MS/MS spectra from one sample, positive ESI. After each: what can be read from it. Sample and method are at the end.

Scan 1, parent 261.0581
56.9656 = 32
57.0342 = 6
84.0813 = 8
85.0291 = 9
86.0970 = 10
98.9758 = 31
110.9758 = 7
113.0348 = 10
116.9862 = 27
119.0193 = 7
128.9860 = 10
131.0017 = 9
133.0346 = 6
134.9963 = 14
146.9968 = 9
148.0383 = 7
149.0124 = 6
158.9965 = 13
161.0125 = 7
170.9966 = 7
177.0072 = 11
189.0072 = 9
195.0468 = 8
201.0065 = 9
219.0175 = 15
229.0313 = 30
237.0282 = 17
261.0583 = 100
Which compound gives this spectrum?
Losses from the precursor: CH4O to 229.0313. Fragments with one fitting formula: 113.0348 C4H5N2O2+, 85.0291 C4H5O2+. CE 27.5.

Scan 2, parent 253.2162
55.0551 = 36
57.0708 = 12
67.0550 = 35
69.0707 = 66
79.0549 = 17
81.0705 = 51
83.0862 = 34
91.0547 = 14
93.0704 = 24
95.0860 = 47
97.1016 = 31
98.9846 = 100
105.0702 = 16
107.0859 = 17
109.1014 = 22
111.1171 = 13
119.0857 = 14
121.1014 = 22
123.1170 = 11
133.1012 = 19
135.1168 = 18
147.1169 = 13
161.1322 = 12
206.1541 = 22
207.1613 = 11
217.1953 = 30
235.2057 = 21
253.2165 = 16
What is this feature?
The ion is C16H29O2+. (p = 1.00). CE 27.5.
Peak assignments: 253.2165 precursor | 235.2057 C16H27O+ | 217.1953 C16H25+ | 135.1168 C10H15+ | 133.1012 C10H13+ | 123.1170 C9H15+ | 121.1014 C9H13+ | 119.0857 C9H11+ | 111.1171 C8H15+ | 109.1014 C8H13+ | 107.0859 C8H11+ | 105.0702 C8H9+ | 97.1016 C7H13+ | 95.0860 C7H11+ | 93.0704 C7H9+ | 91.0547 C7H7+ | 83.0862 C6H11+ | 81.0705 C6H9+ | 79.0549 C6H7+ | 69.0707 C5H9+ | 67.0550 C5H7+ | 57.0708 C4H9+ | 55.0551 C4H7+

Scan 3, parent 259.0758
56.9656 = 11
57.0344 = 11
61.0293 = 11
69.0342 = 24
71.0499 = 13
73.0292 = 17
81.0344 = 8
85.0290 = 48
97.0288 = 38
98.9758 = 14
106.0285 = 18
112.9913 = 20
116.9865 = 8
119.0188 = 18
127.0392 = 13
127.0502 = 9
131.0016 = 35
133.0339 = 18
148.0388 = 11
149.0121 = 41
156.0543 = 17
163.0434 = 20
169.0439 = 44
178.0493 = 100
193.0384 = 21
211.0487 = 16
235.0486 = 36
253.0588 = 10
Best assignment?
Fragments with one fitting formula: 127.0502 C5H7N2O2+, 127.0392 C6H7O3+, 106.0285 C6H4NO+, 97.0288 C5H5O2+, 85.0290 C4H5O2+. CE 27.5.

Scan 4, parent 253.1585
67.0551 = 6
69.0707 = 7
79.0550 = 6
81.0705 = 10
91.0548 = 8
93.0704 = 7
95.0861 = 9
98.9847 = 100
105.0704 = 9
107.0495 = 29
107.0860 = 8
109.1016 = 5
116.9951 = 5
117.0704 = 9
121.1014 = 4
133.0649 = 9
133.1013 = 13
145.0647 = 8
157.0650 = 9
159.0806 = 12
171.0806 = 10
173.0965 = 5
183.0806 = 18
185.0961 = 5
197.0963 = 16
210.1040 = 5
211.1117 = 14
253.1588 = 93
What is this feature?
The ion is C18H21O+. (p = 0.99). CE 27.5.
Peak assignments: 253.1588 precursor | 211.1117 C15H15O+ | 197.0963 C14H13O+ | 185.0961 C13H13O+ | 183.0806 C13H11O+ | 173.0965 C12H13O+ | 171.0806 C12H11O+ | 159.0806 C11H11O+ | 157.0650 C11H9O+ | 145.0647 C10H9O+ | 133.1013 C10H13+ | 133.0649 C9H9O+ | 121.1014 C9H13+ | 117.0704 C9H9+ | 109.1016 C8H13+ | 107.0860 C8H11+ | 107.0495 C7H7O+ | 105.0704 C8H9+ | 95.0861 C7H11+ | 93.0704 C7H9+ | 91.0548 C7H7+ | 81.0705 C6H9+ | 79.0550 C6H7+ | 69.0707 C5H9+ | 67.0551 C5H7+

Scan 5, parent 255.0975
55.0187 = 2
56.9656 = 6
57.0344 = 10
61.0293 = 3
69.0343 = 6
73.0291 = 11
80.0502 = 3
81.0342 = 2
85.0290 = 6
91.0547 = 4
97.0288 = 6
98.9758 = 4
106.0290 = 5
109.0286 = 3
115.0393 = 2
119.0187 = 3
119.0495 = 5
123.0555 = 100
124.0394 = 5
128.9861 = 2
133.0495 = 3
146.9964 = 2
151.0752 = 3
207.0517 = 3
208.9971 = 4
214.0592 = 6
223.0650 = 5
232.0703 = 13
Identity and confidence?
Tentatively Nicotinamide riboside, NC(=O)c1ccc[n+](C2OC(CO)C(O)C2O)c1 (C11H15N2O5, [M]+). (p = 0.70). CE 27.5.
Ranked candidates for C11H15N2O5 [M]+: Nicotinamide riboside, NC(=O)c1ccc[n+](C2OC(CO)C(O)C2O)c1: 0.70 | NC(=O)c1ccc[n+](C2(CO)OCC(O)C2O)c1: 0.09 | something else: 0.21
Peak assignments: 124.0394 C6H6NO2+ | 123.0555 C6H7N2O+ | 119.0495 C8H7O+ | 106.0290 C6H4NO+ | 97.0288 C5H5O2+ | 91.0547 C7H7+ | 85.0290 C4H5O2+ | 73.0291 C3H5O2+ | 69.0343 C4H5O+ | 57.0344 C3H5O+

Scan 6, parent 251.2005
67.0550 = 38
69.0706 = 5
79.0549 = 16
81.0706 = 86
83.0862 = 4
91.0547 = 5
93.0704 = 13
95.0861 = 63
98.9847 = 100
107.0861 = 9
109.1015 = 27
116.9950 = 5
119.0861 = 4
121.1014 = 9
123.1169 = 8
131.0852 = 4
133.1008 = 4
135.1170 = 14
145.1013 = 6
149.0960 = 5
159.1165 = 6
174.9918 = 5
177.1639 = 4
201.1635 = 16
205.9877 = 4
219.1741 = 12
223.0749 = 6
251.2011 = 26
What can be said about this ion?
The ion is C16H27O2+. (p = 1.00). CE 27.5.
Peak assignments: 251.2011 precursor | 219.1741 C15H23O+ | 201.1635 C15H21+ | 177.1639 C13H21+ | 149.0960 C10H13O+ | 135.1170 C10H15+ | 133.1008 C10H13+ | 123.1169 C9H15+ | 121.1014 C9H13+ | 119.0861 C9H11+ | 109.1015 C8H13+ | 107.0861 C8H11+ | 95.0861 C7H11+ | 93.0704 C7H9+ | 91.0547 C7H7+ | 81.0706 C6H9+ | 79.0549 C6H7+ | 69.0706 C5H9+ | 67.0550 C5H7+

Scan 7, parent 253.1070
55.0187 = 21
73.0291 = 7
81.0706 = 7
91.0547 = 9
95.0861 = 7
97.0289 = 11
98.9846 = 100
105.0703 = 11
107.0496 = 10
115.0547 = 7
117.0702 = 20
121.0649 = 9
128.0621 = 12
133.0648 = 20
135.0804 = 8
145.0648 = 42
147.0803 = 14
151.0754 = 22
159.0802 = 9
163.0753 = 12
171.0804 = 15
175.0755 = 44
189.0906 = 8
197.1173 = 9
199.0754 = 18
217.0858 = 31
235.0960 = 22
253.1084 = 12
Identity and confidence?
The ion is C13H17O5+. (p = 0.98). CE 27.5.
Ranked candidates: 2-[2-(4-hydroxyphenyl)ethoxy]oxane-3,4,5-triol, Oc1ccc(CCOC2OCC(O)C(O)C2O)cc1 as [M+H-H2O]+: 0.07 | CC(=O)c1cccc(C2OC(CO)C(O)C2O)c1 as [M+H]+: 0.03 | something else: 0.90
Peak assignments: 253.1084 precursor | 235.0960 C13H15O4+ | 217.0858 C13H13O3+ | 199.0754 C13H11O2+ | 197.1173 C11H17O3+ | 189.0906 C12H13O2+ | 175.0755 C11H11O2+ | 171.0804 C12H11O+ | 163.0753 C10H11O2+ | 159.0802 C11H11O+ | 151.0754 C9H11O2+ | 147.0803 C10H11O+ | 145.0648 C10H9O+ | 135.0804 C9H11O+ | 133.0648 C9H9O+ | 128.0621 C10H8+• | 121.0649 C8H9O+ | 117.0702 C9H9+ | 115.0547 C9H7+ | 107.0496 C7H7O+ | 105.0703 C8H9+ | 97.0289 C5H5O2+ | 95.0861 C7H11+ | 91.0547 C7H7+ | 81.0706 C6H9+ | 73.0291 C3H5O2+ | 55.0187 C3H3O+

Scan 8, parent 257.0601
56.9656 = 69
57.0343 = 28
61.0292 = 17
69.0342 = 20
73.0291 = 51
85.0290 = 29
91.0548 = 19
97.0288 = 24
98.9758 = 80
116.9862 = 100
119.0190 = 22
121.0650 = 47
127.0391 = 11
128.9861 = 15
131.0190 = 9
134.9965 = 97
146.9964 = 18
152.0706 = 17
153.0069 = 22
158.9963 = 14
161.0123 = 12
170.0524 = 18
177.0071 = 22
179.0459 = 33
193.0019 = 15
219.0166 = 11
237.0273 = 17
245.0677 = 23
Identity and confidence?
Fragments with one fitting formula: 152.0706 C8H10NO2+, 127.0391 C6H7O3+, 121.0650 C8H9O+, 97.0288 C5H5O2+, 91.0548 C7H7+, 85.0290 C4H5O2+. CE 27.5.

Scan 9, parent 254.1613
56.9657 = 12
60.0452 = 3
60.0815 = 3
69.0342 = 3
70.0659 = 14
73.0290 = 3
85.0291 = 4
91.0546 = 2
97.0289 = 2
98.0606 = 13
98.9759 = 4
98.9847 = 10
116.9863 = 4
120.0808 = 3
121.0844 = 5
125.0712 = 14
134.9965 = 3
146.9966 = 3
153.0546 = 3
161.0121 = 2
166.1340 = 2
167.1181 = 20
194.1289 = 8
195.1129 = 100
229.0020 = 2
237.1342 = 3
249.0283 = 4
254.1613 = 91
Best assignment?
Tentative composition C11H20N5O2+. (p = 0.58). CE 27.5.
Ranked candidates for C11H19N5O2 [M+H]+: Verpacamide A, NC(N)=NCCCC1NC(=O)C2CCCN2C1=O: 0.39 | something else: 0.61
Peak assignments: 254.1613 precursor | 195.1129 C10H15N2O2+ | 194.1289 C10H16N3O+ | 167.1181 C9H15N2O+ | 125.0712 C6H9N2O+ | 98.0606 C5H8NO+ | 85.0291 C4H5O2+ | 70.0659 C4H8N+

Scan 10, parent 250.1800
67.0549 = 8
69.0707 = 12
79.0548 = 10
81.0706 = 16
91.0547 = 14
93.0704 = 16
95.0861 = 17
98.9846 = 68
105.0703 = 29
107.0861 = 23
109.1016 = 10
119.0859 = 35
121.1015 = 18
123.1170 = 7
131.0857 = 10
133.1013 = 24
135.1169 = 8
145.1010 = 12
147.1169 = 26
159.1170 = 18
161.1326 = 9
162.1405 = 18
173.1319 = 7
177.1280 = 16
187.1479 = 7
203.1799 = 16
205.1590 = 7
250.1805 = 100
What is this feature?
The ion is C15H24NO2+. (p = 0.97). CE 27.5.
Peak assignments: 250.1805 precursor | 205.1590 C14H21O+ | 187.1479 C14H19+ | 177.1280 C12H17O+ | 173.1319 C13H17+ | 162.1405 C12H18+• | 161.1326 C12H17+ | 159.1170 C12H15+ | 147.1169 C11H15+ | 145.1010 C11H13+ | 135.1169 C10H15+ | 133.1013 C10H13+ | 131.0857 C10H11+ | 123.1170 C9H15+ | 121.1015 C9H13+ | 119.0859 C9H11+ | 109.1016 C8H13+ | 107.0861 C8H11+ | 105.0703 C8H9+ | 95.0861 C7H11+ | 93.0704 C7H9+ | 91.0547 C7H7+ | 81.0706 C6H9+ | 79.0548 C6H7+ | 69.0707 C5H9+ | 67.0549 C5H7+

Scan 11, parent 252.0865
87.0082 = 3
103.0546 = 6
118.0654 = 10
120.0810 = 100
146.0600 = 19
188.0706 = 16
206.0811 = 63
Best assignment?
[M+H]+ of C12H13NO5, probably n-carboxyacetyl-d-phenylalanine, O=C(O)CC(=O)NC(Cc1ccccc1)C(=O)O. Likely class: Carboxylic acids and derivatives. (p = 0.75). CE 27.5.
Ranked candidates for C12H13NO5 [M+H]+: n-carboxyacetyl-d-phenylalanine, O=C(O)CC(=O)NC(Cc1ccccc1)C(=O)O: 0.75 | something else: 0.25
Peak assignments: 206.0811 C11H12NO3+ | 188.0706 C11H10NO2+ | 146.0600 C9H8NO+ | 120.0810 C8H10N+ phenylalanine immonium | 118.0654 C8H8N+ | 103.0546 C8H7+

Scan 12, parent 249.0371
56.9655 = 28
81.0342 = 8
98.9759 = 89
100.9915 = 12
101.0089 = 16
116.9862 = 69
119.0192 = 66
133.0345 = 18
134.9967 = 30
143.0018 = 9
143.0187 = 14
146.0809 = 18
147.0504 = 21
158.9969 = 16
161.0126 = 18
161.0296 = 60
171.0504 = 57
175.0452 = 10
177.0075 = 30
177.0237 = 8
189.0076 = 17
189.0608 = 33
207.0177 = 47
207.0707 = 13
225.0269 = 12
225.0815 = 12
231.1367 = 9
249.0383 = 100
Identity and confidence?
Fragments with one fitting formula: 81.0342 C5H5O+. CE 27.5.

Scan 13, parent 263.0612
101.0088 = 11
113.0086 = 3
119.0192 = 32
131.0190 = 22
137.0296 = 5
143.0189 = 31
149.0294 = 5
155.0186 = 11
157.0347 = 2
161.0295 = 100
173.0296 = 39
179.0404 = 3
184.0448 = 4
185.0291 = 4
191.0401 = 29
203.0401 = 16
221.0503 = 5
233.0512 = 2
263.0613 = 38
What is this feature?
Losses from the precursor: C2H4O2 to 203.0401, C5H8O4 to 131.0190, C6H10O5 to 101.0088. CE 27.5.

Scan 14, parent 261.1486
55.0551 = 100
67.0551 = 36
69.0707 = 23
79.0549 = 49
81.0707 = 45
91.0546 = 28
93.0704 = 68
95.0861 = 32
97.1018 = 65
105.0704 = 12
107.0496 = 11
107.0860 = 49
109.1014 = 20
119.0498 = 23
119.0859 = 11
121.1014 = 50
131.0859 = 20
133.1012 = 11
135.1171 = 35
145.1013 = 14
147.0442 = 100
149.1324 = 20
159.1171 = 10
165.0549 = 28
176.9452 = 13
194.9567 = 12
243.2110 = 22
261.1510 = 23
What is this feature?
Likely formula C16H20O3 ([M+H]+, ion C16H21O3+). (p = 0.82). CE 27.5.
Peak assignments: 261.1510 precursor | 165.0549 C9H9O3+ | 159.1171 C12H15+ | 149.1324 C11H17+ | 147.0442 C9H7O2+ | 145.1013 C11H13+ | 135.1171 C10H15+ | 133.1012 C10H13+ | 131.0859 C10H11+ | 121.1014 C9H13+ | 119.0859 C9H11+ | 119.0498 C8H7O+ | 109.1014 C8H13+ | 107.0860 C8H11+ | 107.0496 C7H7O+ | 105.0704 C8H9+ | 97.1018 C7H13+ | 95.0861 C7H11+ | 93.0704 C7H9+ | 91.0546 C7H7+ | 81.0707 C6H9+ | 79.0549 C6H7+ | 69.0707 C5H9+ | 67.0551 C5H7+ | 55.0551 C4H7+

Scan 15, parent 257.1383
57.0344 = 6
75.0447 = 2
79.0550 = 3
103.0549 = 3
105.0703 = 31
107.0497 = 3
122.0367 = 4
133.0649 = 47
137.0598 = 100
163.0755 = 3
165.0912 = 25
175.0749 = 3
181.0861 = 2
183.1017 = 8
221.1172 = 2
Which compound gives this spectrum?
Tentatively 2-[4-(3-Hydroxypropyl)-2-methoxyphenoxy]-1,3-propanediol, COc1cc(CCCO)ccc1OC(CO)CO (C13H20O5, [M+H]+). Likely class: Phenol ethers. (p = 0.65). CE 27.5.
Ranked candidates for C13H20O5 [M+H]+: 2-[4-(3-Hydroxypropyl)-2-methoxyphenoxy]-1,3-propanediol, COc1cc(CCCO)ccc1OC(CO)CO: 0.65 | something else: 0.35
Peak assignments: 183.1017 C10H15O3+ | 165.0912 C10H13O2+ | 137.0598 C8H9O2+ | 133.0649 C9H9O+ | 105.0703 C8H9+ | 57.0344 C3H5O+

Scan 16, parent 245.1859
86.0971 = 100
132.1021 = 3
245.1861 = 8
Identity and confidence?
[M+H]+ of C12H24N2O3; a weak lead is Leucylleucine, CC(C)CC(N)C(=O)NC(CC(C)C)C(=O)O or something close to it. Likely class: Carboxylic acids and derivatives. (p = 0.53). CE 27.5.
Ranked candidates for C12H24N2O3 [M+H]+: Leucylleucine, CC(C)CC(N)C(=O)NC(CC(C)C)C(=O)O: 0.53 | H-Leu-Ile-OH, CCC(C)C(NC(=O)C(N)CC(C)C)C(=O)O: 0.07 | H-Ile-Leu-OH, CCC(C)C(N)C(=O)NC(CC(C)C)C(=O)O: 0.04 | something else: 0.36
Peak assignments: 245.1861 precursor | 86.0971 C5H12N+

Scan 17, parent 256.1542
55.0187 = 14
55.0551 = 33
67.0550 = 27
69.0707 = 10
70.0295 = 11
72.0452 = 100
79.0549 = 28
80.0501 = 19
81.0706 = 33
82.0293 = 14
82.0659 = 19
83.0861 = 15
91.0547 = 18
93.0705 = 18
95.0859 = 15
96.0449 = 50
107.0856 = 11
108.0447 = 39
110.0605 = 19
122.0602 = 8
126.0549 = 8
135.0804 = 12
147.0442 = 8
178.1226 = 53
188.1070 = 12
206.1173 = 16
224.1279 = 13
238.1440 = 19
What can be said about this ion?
Likely formula C13H21NO4 ([M+H]+, ion C13H22NO4+). (p = 0.85). CE 27.5.
Ranked candidates for C13H21NO4 [M+H]+: COC(=O)CCCCCCCC(=O)C=CC=NO (in silico): 0.10 | something else: 0.90
Peak assignments: 238.1440 C13H20NO3+ | 224.1279 C12H18NO3+ | 206.1173 C12H16NO2+ | 188.1070 C12H14NO+ | 178.1226 C11H16NO+ | 135.0804 C9H11O+ | 126.0549 C6H8NO2+ | 122.0602 C7H8NO+ | 110.0605 C6H8NO+ | 108.0447 C6H6NO+ | 107.0856 C8H11+ | 96.0449 C5H6NO+ | 95.0859 C7H11+ | 93.0705 C7H9+ | 91.0547 C7H7+ | 83.0861 C6H11+ | 82.0659 C5H8N+ | 82.0293 C4H4NO+ | 81.0706 C6H9+ | 80.0501 C5H6N+ | 79.0549 C6H7+ | 72.0452 C3H6NO+ | 70.0295 C3H4NO+ | 69.0707 C5H9+ | 67.0550 C5H7+ | 55.0551 C4H7+ | 55.0187 C3H3O+

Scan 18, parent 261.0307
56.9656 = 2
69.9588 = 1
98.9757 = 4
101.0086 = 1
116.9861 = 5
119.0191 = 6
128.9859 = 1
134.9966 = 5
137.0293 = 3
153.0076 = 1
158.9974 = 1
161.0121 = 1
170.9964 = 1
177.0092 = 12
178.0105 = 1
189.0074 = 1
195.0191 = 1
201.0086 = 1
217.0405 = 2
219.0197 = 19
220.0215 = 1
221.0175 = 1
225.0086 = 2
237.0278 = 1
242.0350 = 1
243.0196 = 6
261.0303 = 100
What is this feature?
Losses from the precursor: H2O to 243.0196, C2H2O to 219.0197, CO2 to 217.0405. Ranked ion formulas (unconfirmed): C12H6FN2O4+ (50% of fragment height). CE 27.5.

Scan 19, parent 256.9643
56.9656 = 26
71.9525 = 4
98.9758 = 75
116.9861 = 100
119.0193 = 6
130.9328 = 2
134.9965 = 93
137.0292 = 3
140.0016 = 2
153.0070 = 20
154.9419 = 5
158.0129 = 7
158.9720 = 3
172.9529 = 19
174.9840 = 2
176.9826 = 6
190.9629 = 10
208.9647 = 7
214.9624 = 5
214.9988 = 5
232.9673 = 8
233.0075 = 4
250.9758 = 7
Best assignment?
Likely inorganic or metal-containing ion. (p = 0.80). CE 27.5.

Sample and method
Source given for the study: Michelia maudiae
MS platform: Q Exactive
Title: Reference metabolome of Michelia maudiae, several tissues, redundant spectra removed
